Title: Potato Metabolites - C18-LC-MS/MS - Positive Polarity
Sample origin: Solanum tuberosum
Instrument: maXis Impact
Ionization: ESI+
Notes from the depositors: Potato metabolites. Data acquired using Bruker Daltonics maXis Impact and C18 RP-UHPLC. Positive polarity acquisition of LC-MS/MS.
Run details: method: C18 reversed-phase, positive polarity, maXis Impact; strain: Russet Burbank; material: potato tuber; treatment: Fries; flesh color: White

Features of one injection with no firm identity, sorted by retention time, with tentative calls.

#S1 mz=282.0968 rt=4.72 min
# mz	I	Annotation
87.0288	7
91.0582	7
103.0530	27	C8H7+
118.0678	11
120.0794	100	C8H10N+
121.0640	8	C8H9O+
121.0810	13
122.0574	16
123.0912	9
144.0817	16
147.1092	9
157.0635	24	C11H9O+
164.1074	11	C10H14NO+
172.0752	25	C11H10NO+
173.0738	9
182.0604	19	C12H8NO+
190.0881	9
193.1434	7
194.0520	7
200.0693	21	C12H10NO2+ (CH6O4 lost)
263.1722	7
267.1479	7
Assignment: Ion formula probably C13H16NO6+. (p = 0.79)

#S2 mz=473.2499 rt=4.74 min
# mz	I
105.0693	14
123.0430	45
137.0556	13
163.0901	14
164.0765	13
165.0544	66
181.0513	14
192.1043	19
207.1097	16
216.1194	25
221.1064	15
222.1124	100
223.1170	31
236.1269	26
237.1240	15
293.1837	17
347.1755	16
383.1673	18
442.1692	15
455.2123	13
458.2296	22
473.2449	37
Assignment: Mass differences fit C6H12O6 to 293.1837. Fragments with one fitting formula: 105.0693 C8H9+.

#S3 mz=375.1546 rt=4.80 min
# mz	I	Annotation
130.0486	39	C5H8NO3+
156.0803	28	C11H10N+
168.0788	45	C9H12O3+•
182.0958	28	C13H12N+
186.0898	37	C12H12NO+
206.0950	38	C15H12N+
210.0903	44	C14H12NO+
222.0917	28	C15H12NO+
223.0969	20	C12H15O4+
224.1053	46	C15H14NO+
224.1417	21	C16H18N+
234.0918	22	C16H12NO+
239.1164	23	C15H15N2O+
252.1007	52	C16H14NO2+
252.1385	24	C17H18NO+
268.0961	83	C16H14NO3+
269.0983	23
270.1109	23	C16H16NO3+
280.0965	76	C17H14NO3+ (C2H9NO3 lost)
294.1133	19	C18H16NO3+ (CH7NO3 lost)
298.1066	100	C17H16NO4+ (C2H7NO2 lost)
315.1393	19
Assignment: Ion formula probably C19H23N2O6+. (p = 0.64)

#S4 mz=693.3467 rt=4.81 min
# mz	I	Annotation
114.1009	7
147.0842	7
163.0352	12	C4H7N2O5+
177.0526	10	C8H7N3O2+•
202.0788	7
222.1120	56	C12H16NO3+
256.1287	8	C11H18N3O4+
258.1363	7	C15H18N2O2+•
293.1873	33
294.1906	10
311.1246	7
326.1201	7
349.1312	7
418.1983	8
434.2458	7
456.2175	7	C29H30NO4+
465.1906	7	C27H29O7+
601.2112	7
622.0220	8
675.2496	7
691.3243	12
693.3456	100	precursor
Assignment: Tentatively O=C(C=Cc1ccc(O)c(O)c1)NCCCN(CCCCNCCCNC(=O)CCc1ccc(O)c(O)c1)C(=O)CCc1ccc(O)c(O)c1 (C37H48N4O9, [M+H]+). A better scan would help confirm this. (p = 0.60).
Candidates for C37H48N4O9 [M+H]+, with the chance of each: 60% O=C(C=Cc1ccc(O)c(O)c1)NCCCN(CCCCNCCCNC(=O)CCc1ccc(O)c(O)c1)C(=O)CCc1ccc(O)c(O)c1 | 40% none of these

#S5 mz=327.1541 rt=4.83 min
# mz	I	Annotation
110.0631	35
117.0679	20
124.0446	20
138.0541	21	C7H8NO2+
150.1176	18
164.0977	24
166.0471	35
170.0903	20
173.0750	18
176.0725	23
178.0940	20
178.1215	32	C11H16NO+
179.1313	22	C11H17NO+•
180.0848	19	C6H14NO5+
194.0432	27	C9H8NO4+
194.1140	25
208.0850	18	C10H12N2O3+•
222.1113	72	C12H16NO3+
224.1324	37
250.1066	100	C13H16NO4+ (C2H7NO2 lost)
254.1082	30
292.1188	29	C15H18NO5+ (H2O + NH3 lost)
Assignment: Likely formula C15H22N2O6 ([M+H]+, ion C15H23N2O6+). A better scan would help confirm this. (p = 0.70)

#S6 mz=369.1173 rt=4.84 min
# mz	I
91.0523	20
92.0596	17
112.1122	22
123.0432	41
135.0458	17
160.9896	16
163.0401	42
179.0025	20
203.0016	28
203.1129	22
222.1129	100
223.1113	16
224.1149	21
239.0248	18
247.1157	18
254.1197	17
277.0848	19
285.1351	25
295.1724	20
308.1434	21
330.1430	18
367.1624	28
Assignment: Ion formula probably C17H21O9+. A better scan would help confirm this. Much of the strong signal is not assigned to this ion.

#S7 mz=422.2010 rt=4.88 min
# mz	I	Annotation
109.0710	18
119.0882	18
123.0439	22	C7H7O2+
137.0968	48	C9H13O+
161.0949	100	C11H13O+
162.1008	20
164.0688	23
165.0903	83	C10H13O2+
168.0789	26	C9H12O3+•
175.0873	18
186.0865	22
207.1016	40	C12H15O3+
208.1059	26
217.0968	18
222.1149	17
234.1219	20
256.1234	18
261.1325	17	C12H21O6+
263.1384	17
265.1336	19
270.1105	21	C13H18O6+•
405.1589	18
Assignment: Likely formula C18H28O10 ([M+NH4]+, ion C18H32NO10+). A better scan would help confirm this. (p = 0.85)

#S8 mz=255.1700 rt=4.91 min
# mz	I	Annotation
121.0754	19	C7H9N2+
122.0851	42
123.0909	25	C7H11N2+
124.1001	21
134.0851	38
147.0917	32
148.0994	46	C9H12N2+•
149.1038	25
151.0854	21	C8H11N2O+
164.1318	24
165.1371	100	C10H17N2+ (C3H6O3 lost)
176.0947	24	C10H12N2O+•
177.1380	77	C11H17N2+ (C2H6O3 lost)
178.1445	24	C8H20NO3+ (C5H3N lost)
189.1361	24
191.1558	47
193.1332	20	C11H17N2O+ (C2H6O2 lost)
213.1227	35	C10H17N2O3+ (C3H6 lost)
219.1479	72	C13H19N2O+ (2 H2O lost)
220.1537	22
237.1590	49	C13H21N2O2+ (H2O lost)
255.1692	44	precursor
Assignment: Ion formula probably C13H23N2O3+. (p = 0.59).
Candidates for C13H22N2O3 [M+H]+, with the chance of each: 31% CCCc1nc(C(=O)OCC)c(C(C)(O)CC)[nH]1 | 4% CCCc1nc(C(=O)OCC)c(C(C)(C)OC)[nH]1 | 65% none of these

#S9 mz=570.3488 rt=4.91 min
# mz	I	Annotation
86.0969	14	C5H12N+
127.0376	12
129.1047	11
148.0599	12	C5H10NO4+
185.1650	57	C10H21N2O+
213.1595	44	C11H21N2O2+
219.1124	8	C12H15N2O2+
222.1105	10
227.0997	12
239.1423	10	C17H19O+
245.1131	100	C10H17N2O5+
246.1152	19
251.0995	11
271.1384	9
293.1010	9
293.1857	10	C16H25N2O3+
339.3336	10
358.1904	16	C11H28N5O8+
359.2076	11
450.6548	9
453.1807	9
568.2933	8
Assignment: Likely formula C27H47N5O8 ([M+H]+, ion C27H48N5O8+). A better scan would help confirm this. (p = 0.86)

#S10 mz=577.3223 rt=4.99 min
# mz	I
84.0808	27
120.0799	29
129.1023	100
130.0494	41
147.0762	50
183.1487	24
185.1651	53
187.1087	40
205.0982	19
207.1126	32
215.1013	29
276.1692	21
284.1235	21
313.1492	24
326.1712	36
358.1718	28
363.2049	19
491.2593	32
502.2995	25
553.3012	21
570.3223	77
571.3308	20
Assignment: Fragments with one fitting formula: 130.0494 C5H8NO3+, 84.0808 C5H10N+. Commonly read as 84.0808 (lysine or pipecolate immonium), though other structures fit.

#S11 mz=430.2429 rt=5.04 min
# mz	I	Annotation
99.0455	7
102.0893	6
115.0389	10	C5H7O3+ (*C(=O)CCC(=O)OC)
123.1168	5	C9H15+
129.1018	4
159.0646	36	C7H11O4+ (*CCOC(=O)CCC(=O)OC)
160.0700	5
176.0887	4
216.1225	100	C10H18NO4+
217.1259	11
242.1394	5	C12H20NO4+
267.1200	6	C14H19O5+
430.2412	10	precursor
Assignment: [M+H]+ of C21H35NO8, probably COC(=O)CCC(=O)OCCN1C(C)(C)CC(OC(=O)CCC(=O)OC)CC1(C)C. (p = 0.75).
Candidates for C21H35NO8 [M+H]+, with the chance of each: 75% COC(=O)CCC(=O)OCCN1C(C)(C)CC(OC(=O)CCC(=O)OC)CC1(C)C | 25% none of these

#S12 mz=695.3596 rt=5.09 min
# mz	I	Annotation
96.0803	11	C6H10N+
129.1028	11	C6H13N2O+
147.0765	15	C5H11N2O3+
148.0822	11
165.0552	10	C9H9O3+
177.0553	16	C10H9O3+
183.1501	15	C10H19N2O+
185.0550	12	C7H9N2O4+
211.1394	10	C6H19N4O4+
222.1120	75	C12H16NO3+
223.1137	15
230.0790	34
238.0819	12	C10H12N3O4+
293.1855	26	C16H25N2O3+
326.1686	20	C15H24N3O5+
327.1288	18	C13H19N4O6+
365.1608	15
381.2235	11
531.3164	18
622.0299	11
693.3467	60
695.3630	100	precursor
Assignment: Ion formula probably C37H51N4O9+. A better scan would help confirm this. (p = 0.63).
Candidates for C37H50N4O9 [M+H]+, with the chance of each: 12% NCCCN(CCCCN(CCCNC(=O)CCc1ccc(O)c(O)c1)C(=O)CCc1ccc(O)c(O)c1)C(=O)CCc1ccc(O)c(O)c1 | 5% O=C(CCc1ccc(O)c(O)c1)NCCCNCCCCN(CCCNC(=O)CCc1ccc(O)c(O)c1)C(=O)CCc1ccc(O)c(O)c1 (in silico) | 83% none of these

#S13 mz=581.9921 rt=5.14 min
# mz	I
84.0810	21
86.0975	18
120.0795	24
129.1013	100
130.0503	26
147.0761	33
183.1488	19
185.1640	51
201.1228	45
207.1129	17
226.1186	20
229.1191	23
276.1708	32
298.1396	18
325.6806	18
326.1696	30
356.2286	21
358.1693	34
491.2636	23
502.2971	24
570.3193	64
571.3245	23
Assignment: Fragments with one fitting formula: 130.0503 C5H8NO3+, 84.0810 C5H10N+. Commonly read as 84.0810 (lysine or pipecolate immonium), though other structures fit.

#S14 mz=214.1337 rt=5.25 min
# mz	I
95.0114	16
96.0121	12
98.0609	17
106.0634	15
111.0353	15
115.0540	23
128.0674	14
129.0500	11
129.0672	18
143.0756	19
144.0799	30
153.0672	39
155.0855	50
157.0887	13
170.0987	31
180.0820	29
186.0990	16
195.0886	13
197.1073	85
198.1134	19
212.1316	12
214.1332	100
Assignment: Likely formula C13H15N3 ([M+H]+, ion C13H16N3+).

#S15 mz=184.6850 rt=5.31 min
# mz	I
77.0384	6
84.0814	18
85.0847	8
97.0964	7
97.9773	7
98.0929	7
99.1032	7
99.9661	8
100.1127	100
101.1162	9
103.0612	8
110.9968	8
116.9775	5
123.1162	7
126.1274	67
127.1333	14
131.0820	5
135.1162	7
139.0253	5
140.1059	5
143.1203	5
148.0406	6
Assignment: Not annotated.

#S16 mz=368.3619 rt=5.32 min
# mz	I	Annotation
98.0726	5
100.1119	100	C6H14N+
101.1153	9
110.0612	4
124.1132	4
126.1285	27	C8H16N+
144.0788	7
151.1131	5
181.1532	4
191.0776	5
216.2438	5	C12H30N3+
249.1245	4
278.2477	5
279.1291	4
323.2992	6
368.3623	59	precursor
Assignment: Ion formula probably C22H46N3O+. A better scan would help confirm this. (p = 0.72).
Candidates for C22H45N3O [M+H]+, with the chance of each: 13% C=CCCCCCCCC(=O)N(CCCCN(C)C)CCCCN(C)C (in silico) | 87% none of these

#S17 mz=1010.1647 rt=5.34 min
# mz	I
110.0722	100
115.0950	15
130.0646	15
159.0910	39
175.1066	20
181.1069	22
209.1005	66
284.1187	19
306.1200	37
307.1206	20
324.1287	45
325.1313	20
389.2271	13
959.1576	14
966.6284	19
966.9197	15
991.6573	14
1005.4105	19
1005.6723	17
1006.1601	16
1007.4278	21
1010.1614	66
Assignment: Fragments with one fitting formula: 159.0910 C10H11N2+, 130.0646 C9H8N+. Commonly read as 159.0910 (tryptophan immonium), 130.0646 (indole methylene), though other structures fit.

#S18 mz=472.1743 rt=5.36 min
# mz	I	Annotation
112.0402	30	C5H6NO2+
130.0497	100	C5H8NO3+
131.0510	12
145.0581	12
151.0613	12	C8H9NO2+•
163.0757	60	C10H11O2+
164.0821	29	C8H10N3O+
167.0149	16	C8H7O2S+
182.0295	9	C4H8NO7+
191.0710	9	C11H11O3+
197.0626	87	C10H13O2S+
198.0679	18
199.0619	10
223.0777	63	C12H15O2S+
224.0835	14
240.1040	28	C12H18NO2S+
251.0752	23	C9H15O8+
287.0650	10
306.1177	32	C12H20NO8+
307.1195	11
343.1315	16	C15H23N2O5S+
397.1402	15	C18H25N2O6S+ (C2H5NO2 lost)
Assignment: Tentatively CC(C)(C)c1cc(O)c(SCC(NC(=O)CCC(N)C(=O)O)C(=O)NCC(=O)O)cc1O or a related isomer (C20H29N3O8S, [M+H]+). Class: Carboxylic acids and derivatives. (p = 0.50).
Candidates for C20H29N3O8S [M+H]+, with the chance of each: 12% CC(C)(C)c1cc(O)c(SCC(NC(=O)CCC(N)C(=O)O)C(=O)NCC(=O)O)cc1O | 88% none of these

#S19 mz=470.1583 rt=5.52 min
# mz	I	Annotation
84.0453	6	C4H6NO+
130.0480	11
136.0408	7
180.1008	7	C10H14NO2+
181.1045	6	C11H17S+
182.0267	98	C8H8NO2S+
183.0286	7
192.1013	47	C11H14NO2+
193.1050	11
204.1035	14	C9H18NO2S+
209.0643	8	C7H13O7+
213.0767	6
220.0831	8
222.0934	13	C12H16NOS+
238.0893	100	C12H16NO2S+
239.0883	17
240.0858	7	C11H14NO5+
285.0508	10
304.1003	19
323.1113	7	C16H19O7+
395.1269	18	C18H23N2O6S+ (C2H5NO2 lost)
396.1321	7
Assignment: Likely formula C20H27N3O8S ([M+H]+, ion C20H28N3O8S+). (p = 0.76)

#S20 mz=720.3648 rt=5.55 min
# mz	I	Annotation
85.0351	13
118.0857	10
127.0394	43	C6H7O3+
145.0491	51	C6H9O4+
146.0529	14
163.0603	26	C6H11O5+
163.1471	20	C12H19+
164.0614	12
181.1586	46	C12H21O+
182.1569	11
199.1688	100	C12H23O2+
200.1730	25
207.1141	12
217.1752	12
234.1213	11
237.0737	12	C12H13O5+
325.1125	17	C12H21O10+
402.1403	12
545.7328	12
687.2929	11
690.8578	11
718.4191	19
Assignment: Likely formula C30H54O18 ([M+NH4]+, ion C30H58NO18+). A better scan would help confirm this. (p = 0.91)

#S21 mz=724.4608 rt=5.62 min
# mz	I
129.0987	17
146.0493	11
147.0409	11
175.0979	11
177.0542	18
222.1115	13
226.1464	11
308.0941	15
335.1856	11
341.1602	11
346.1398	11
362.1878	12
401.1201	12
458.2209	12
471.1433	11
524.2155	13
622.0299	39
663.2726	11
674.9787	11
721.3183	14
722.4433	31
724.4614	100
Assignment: Not annotated.

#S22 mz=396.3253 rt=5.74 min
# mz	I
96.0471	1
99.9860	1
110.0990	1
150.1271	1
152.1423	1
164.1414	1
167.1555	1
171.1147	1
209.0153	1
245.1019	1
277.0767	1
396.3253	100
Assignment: Ion formula probably C27H42NO+. A better scan would help confirm this.
